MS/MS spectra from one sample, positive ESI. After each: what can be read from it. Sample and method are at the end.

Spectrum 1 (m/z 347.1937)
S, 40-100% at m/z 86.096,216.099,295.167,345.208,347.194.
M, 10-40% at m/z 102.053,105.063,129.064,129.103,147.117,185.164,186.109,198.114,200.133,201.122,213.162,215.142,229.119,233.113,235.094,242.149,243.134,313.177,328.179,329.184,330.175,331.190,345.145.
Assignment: Ion formula C14H27N4O6+; adduct and structure open. This scan alone may not settle the call. Observed at 1.7 min.

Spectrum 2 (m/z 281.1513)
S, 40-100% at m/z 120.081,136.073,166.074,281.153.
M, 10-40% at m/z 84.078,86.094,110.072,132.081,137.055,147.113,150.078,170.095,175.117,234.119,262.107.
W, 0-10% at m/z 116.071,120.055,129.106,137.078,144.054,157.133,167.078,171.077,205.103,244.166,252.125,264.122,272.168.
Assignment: Tentative formulas, best first: C14H21N2O4+ (65% of fragment height). The first would be C14H20N2O4 as [M+H]+. Assuming C14H21N2O4+: assigned ions: 264.122 C14H18NO4+, 171.077 C7H11N2O3+, 170.095 C12H12N+, 157.133 C8H17N2O+, 147.113 C6H15N2O2+, 137.055 C3H9N2O4+, 132.081 C9H10N+, 120.081 C8H10N+, 116.071 C5H10NO2+. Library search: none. Observed at 1.7 min.

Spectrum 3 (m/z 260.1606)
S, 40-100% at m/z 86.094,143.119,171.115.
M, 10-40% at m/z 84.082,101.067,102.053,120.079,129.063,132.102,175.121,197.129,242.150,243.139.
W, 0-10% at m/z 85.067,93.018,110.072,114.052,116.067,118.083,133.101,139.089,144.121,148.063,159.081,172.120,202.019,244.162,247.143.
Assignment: Likely formula C11H21N3O4 ([M+H]+, ion C11H22N3O4+). Observed at 1.7 min.

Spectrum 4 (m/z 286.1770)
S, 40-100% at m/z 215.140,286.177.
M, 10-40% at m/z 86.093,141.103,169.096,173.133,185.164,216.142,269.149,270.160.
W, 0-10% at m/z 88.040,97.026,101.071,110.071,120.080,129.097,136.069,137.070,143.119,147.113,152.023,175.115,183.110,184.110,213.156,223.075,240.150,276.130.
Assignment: [M+H]+ of C13H23N3O4; a weak lead is Ala-Pro-Val, CC(N)C(=O)N1CCCC1C(=O)NC(C(=O)O)C(C)C or something close to it. This scan alone may not settle the call. (p = 0.61). Observed at 1.7 min.
Assigned peaks: 88.040 C3H6NO2+; 101.071 C4H9N2O+; 110.071 C5H8N3+; 120.080 C8H10N+; 137.070 C7H9N2O+; 141.103 C7H13N2O+; 147.113 C6H15N2O2+; 185.164 C10H21N2O+; 215.140 C10H19N2O3+; 269.149 C13H21N2O4+; 286.177 precursor
Candidates for C13H23N3O4 [M+H]+, with the chance of each: Ala-Pro-Val, CC(N)C(=O)N1CCCC1C(=O)NC(C(=O)O)C(C)C: 61%; not listed: 39%

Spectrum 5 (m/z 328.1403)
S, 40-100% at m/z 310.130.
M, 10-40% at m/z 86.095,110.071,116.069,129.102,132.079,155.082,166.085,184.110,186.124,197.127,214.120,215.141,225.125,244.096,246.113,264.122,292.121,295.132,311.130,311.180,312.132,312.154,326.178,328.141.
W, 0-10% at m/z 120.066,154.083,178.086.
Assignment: Likely formula C15H21NO7 ([M+H]+, ion C15H22NO7+). This scan alone may not settle the call. (p = 0.75). Observed at 1.7 min.
Assigned peaks: 120.066 C4H10NO3+; 166.085 C9H12NO2+; 178.086 C10H12NO2+; 244.096 C14H14NO3+; 246.113 C14H16NO3+; 264.122 C14H18NO4+; 310.130 C15H20NO6+; 328.141 precursor

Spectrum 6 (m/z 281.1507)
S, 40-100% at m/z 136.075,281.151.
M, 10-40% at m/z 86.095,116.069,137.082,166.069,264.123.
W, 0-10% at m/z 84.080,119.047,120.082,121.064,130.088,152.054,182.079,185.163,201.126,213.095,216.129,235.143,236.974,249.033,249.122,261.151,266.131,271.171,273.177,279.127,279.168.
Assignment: [M+H]+ of C14H20N2O4; a weak lead is Tyrosyl-Valine, CC(C)C(NC(=O)C(N)Cc1ccc(O)cc1)C(=O)O or something close to it. Class: Carboxylic acids and derivatives. (p = 0.65). Observed at 1.7 min.
Assigned peaks: 84.080 C5H10N+; 86.095 C5H12N+; 120.082 C8H10N+; 121.064 C8H9O+; 136.075 C8H10NO+; 235.143 C13H19N2O2+; 249.122 C13H17N2O3+; 264.123 C14H18NO4+; 281.151 precursor
Candidates for C14H20N2O4 [M+H]+, with the chance of each: Tyrosyl-Valine, CC(C)C(NC(=O)C(N)Cc1ccc(O)cc1)C(=O)O: 42%; CCCC(N)C(=O)NC(Cc1ccc(O)cc1)C(=O)O: 4%; CCCC(NC(=O)C(N)Cc1ccc(O)cc1)C(=O)O (in silico): 4%; not listed: 50%

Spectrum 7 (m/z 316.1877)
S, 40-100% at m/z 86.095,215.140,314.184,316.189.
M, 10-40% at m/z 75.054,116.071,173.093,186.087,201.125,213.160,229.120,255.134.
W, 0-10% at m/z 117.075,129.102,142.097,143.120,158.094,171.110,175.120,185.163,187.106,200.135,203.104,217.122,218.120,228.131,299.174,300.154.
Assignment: Tentative composition C14H26N3O5+. (p = 0.59). Observed at 1.7 min.
Assigned peaks: 116.071 C5H10NO2+; 129.102 C6H13N2O+; 142.097 C6H12N3O+; 173.093 C7H13N2O3+; 186.087 C7H12N3O3+; 201.125 C12H15N3+•; 203.104 C8H15N2O4+; 213.160 C11H21N2O2+; 215.140 C10H19N2O3+; 229.120 C10H17N2O4+; 255.134 C12H19N2O4+; 300.154 C13H22N3O5+; 316.189 precursor

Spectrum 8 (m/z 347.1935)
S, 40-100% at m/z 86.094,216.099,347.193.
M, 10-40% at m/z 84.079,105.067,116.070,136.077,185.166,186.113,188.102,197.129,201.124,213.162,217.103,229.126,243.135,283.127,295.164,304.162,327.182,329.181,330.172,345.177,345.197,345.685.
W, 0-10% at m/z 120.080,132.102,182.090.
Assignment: Tentative composition C14H27N4O6+. This scan alone may not settle the call. (p = 0.83). Observed at 1.7 min.
Assigned peaks: 116.070 C5H10NO2+; 120.080 C8H10N+; 132.102 C6H14NO2+; 136.077 C8H10NO+; 185.166 C10H21N2O+; 186.113 C9H16NO3+; 188.102 C7H14N3O3+; 197.129 C10H17N2O2+; 201.124 C9H17N2O3+; 216.099 C8H14N3O4+; 243.135 C11H19N2O4+; 283.127 C13H19N2O5+; 329.181 C14H25N4O5+; 347.193 precursor
Candidates, with the chance of each: Ser-Gln-Leu, CC(C)CC(NC(=O)C(CCC(N)=O)NC(=O)C(N)CO)C(=O)O as [M+H]+: 10%; Ser-Gln-Ile, CCC(C)C(NC(=O)C(CCC(N)=O)NC(=O)C(N)CO)C(=O)O as [M+H]+: 4%; COC(=O)C=CC(=O)NCC(NC(=O)C(N)CC(C)C)C(=O)O as [M+NH4]+: 3%; not listed: 83%

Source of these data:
Source: Mus musculus
Acquired on: maXis
Preparation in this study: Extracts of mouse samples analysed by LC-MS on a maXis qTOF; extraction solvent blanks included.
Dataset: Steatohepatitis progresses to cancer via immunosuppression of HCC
